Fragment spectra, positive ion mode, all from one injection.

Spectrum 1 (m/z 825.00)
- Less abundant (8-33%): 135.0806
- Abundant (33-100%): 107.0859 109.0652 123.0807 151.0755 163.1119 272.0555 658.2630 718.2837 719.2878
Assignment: Reads as siloxane background ion. A better scan would help confirm this. It comes off at 11.2 min.

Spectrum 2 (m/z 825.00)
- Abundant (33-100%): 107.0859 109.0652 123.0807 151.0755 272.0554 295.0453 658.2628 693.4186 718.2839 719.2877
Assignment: Reads as siloxane background ion. A better scan would help confirm this. It comes off at 11.3 min.

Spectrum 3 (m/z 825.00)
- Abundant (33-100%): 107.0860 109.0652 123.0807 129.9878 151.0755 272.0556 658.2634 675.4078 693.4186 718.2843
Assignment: Reads as siloxane background ion. A better scan would help confirm this. It comes off at 11.3 min.

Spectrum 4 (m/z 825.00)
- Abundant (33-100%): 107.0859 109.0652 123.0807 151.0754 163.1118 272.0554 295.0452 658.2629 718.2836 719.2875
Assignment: Reads as siloxane background ion. A better scan would help confirm this. It comes off at 11.3 min.

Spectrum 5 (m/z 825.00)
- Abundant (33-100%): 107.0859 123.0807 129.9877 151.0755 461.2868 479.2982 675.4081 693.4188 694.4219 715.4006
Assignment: Reads as siloxane background ion. A better scan would help confirm this. It comes off at 11.3 min.

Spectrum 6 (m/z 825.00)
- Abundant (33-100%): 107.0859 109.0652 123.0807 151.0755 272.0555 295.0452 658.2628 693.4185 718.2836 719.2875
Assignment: Reads as siloxane background ion. A better scan would help confirm this. It comes off at 11.3 min.

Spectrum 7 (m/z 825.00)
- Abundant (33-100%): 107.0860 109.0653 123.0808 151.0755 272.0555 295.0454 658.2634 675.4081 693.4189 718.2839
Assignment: Reads as siloxane background ion. A better scan would help confirm this. It comes off at 11.3 min.

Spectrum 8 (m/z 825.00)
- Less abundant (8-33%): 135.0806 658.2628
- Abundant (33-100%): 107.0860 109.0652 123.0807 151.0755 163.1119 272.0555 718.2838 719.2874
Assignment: Reads as siloxane background ion. A better scan would help confirm this. It comes off at 11.2 min.

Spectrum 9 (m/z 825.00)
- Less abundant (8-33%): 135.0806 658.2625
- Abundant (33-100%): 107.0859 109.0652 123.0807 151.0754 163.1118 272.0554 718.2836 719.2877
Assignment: Reads as siloxane background ion. A better scan would help confirm this. It comes off at 11.2 min.

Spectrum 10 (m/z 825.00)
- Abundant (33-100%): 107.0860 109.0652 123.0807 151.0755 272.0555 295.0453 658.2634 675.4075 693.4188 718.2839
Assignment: Reads as siloxane background ion. A better scan would help confirm this. It comes off at 11.3 min.

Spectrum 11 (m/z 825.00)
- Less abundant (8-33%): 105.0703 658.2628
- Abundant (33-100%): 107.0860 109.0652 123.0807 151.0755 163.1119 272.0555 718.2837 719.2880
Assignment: Reads as siloxane background ion. A better scan would help confirm this. It comes off at 11.2 min.

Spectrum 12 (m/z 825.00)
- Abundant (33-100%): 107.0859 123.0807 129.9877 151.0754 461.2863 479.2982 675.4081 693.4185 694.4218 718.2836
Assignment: Reads as siloxane background ion. A better scan would help confirm this. It comes off at 11.3 min.

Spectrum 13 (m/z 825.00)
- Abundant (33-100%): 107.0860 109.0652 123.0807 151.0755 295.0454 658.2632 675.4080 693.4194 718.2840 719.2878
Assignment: Reads as siloxane background ion. A better scan would help confirm this. It comes off at 11.3 min.

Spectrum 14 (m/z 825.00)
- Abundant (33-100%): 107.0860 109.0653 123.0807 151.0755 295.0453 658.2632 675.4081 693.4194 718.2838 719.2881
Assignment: Reads as siloxane background ion. A better scan would help confirm this. It comes off at 11.3 min.

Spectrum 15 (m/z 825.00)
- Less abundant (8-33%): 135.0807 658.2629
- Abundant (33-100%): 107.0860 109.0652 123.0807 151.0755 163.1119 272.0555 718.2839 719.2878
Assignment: Reads as siloxane background ion. A better scan would help confirm this. It comes off at 11.2 min.

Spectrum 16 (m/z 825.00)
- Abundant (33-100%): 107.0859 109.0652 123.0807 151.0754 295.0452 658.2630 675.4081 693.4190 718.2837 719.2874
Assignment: Reads as siloxane background ion. A better scan would help confirm this. It comes off at 11.3 min.

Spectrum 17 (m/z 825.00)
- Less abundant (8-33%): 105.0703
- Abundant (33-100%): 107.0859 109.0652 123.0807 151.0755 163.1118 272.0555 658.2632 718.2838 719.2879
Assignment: Reads as siloxane background ion. A better scan would help confirm this. It comes off at 11.2 min.

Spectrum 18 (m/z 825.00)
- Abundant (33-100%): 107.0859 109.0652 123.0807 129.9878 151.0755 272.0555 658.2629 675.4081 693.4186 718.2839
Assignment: Reads as siloxane background ion. A better scan would help confirm this. It comes off at 11.3 min.

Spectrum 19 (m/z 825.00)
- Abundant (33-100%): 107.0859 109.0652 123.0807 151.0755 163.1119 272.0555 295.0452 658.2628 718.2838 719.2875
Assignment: Reads as siloxane background ion. A better scan would help confirm this. It comes off at 11.3 min.

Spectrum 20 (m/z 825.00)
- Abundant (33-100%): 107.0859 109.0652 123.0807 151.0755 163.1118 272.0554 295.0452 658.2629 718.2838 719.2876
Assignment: Reads as siloxane background ion. A better scan would help confirm this. It comes off at 11.2 min.

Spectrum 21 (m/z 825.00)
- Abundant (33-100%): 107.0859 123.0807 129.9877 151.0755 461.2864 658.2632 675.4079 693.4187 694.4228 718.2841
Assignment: Reads as siloxane background ion. A better scan would help confirm this. It comes off at 11.3 min.

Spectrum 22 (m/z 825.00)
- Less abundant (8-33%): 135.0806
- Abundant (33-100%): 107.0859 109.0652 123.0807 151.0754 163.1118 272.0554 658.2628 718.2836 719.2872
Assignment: Reads as siloxane background ion. A better scan would help confirm this. It comes off at 11.2 min.

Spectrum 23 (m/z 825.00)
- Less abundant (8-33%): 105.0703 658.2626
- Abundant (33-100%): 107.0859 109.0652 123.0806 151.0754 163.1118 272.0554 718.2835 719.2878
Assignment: Reads as siloxane background ion. A better scan would help confirm this. It comes off at 11.2 min.

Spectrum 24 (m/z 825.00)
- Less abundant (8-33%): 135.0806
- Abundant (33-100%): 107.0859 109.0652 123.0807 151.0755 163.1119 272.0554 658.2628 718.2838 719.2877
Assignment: Reads as siloxane background ion. A better scan would help confirm this. It comes off at 11.2 min.

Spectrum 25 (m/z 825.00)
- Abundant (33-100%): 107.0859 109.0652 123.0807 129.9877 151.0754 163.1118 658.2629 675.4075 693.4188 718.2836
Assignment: Reads as siloxane background ion. A better scan would help confirm this. It comes off at 11.3 min.

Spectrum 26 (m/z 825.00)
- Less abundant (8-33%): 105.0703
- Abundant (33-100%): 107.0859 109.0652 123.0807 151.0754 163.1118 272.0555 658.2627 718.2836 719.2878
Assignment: Reads as siloxane background ion. A better scan would help confirm this. It comes off at 11.2 min.

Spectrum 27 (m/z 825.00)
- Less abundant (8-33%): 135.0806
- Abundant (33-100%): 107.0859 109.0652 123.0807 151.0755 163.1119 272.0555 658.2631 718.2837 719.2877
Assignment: Reads as siloxane background ion. A better scan would help confirm this. It comes off at 11.2 min.

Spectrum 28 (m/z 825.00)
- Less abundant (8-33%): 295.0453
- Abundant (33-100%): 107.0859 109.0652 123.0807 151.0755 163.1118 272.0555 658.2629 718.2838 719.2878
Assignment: Reads as siloxane background ion. A better scan would help confirm this. It comes off at 11.2 min.

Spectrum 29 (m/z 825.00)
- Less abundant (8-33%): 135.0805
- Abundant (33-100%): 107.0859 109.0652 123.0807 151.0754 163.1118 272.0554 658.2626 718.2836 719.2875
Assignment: Reads as siloxane background ion. A better scan would help confirm this. It comes off at 11.2 min.

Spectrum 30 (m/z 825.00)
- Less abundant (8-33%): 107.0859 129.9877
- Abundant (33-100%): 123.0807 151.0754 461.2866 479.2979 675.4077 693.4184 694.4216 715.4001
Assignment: By mass alone: 123.0807 C8H11O+, 107.0859 C8H11+. It comes off at 11.4 min.

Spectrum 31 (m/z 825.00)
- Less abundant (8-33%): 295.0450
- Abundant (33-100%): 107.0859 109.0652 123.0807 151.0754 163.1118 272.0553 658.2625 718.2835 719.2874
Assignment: Reads as siloxane background ion. A better scan would help confirm this. It comes off at 11.3 min.

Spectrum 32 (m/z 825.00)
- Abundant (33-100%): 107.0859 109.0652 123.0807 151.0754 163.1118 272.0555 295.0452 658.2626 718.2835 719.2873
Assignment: Reads as siloxane background ion. A better scan would help confirm this. It comes off at 11.3 min.

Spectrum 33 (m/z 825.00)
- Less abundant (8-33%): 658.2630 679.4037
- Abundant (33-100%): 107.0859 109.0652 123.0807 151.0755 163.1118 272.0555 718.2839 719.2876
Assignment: Reads as siloxane background ion. A better scan would help confirm this. It comes off at 11.2 min.

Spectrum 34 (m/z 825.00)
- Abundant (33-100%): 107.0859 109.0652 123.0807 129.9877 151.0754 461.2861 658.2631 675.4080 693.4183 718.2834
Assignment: Reads as siloxane background ion. A better scan would help confirm this. It comes off at 11.3 min.

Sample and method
Mass spectrometer: Q Exactive HF
Preparation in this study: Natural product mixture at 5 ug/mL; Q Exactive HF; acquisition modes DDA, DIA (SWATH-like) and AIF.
Sample: method: all-ion fragmentation (AIF), Q Exactive HF; material: mixture of natural product standards; dose: 5 ug/mL; run type: standard
Study: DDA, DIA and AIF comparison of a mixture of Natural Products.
Keywords: DDA MS/MS, DIA, AIF, Natural Products
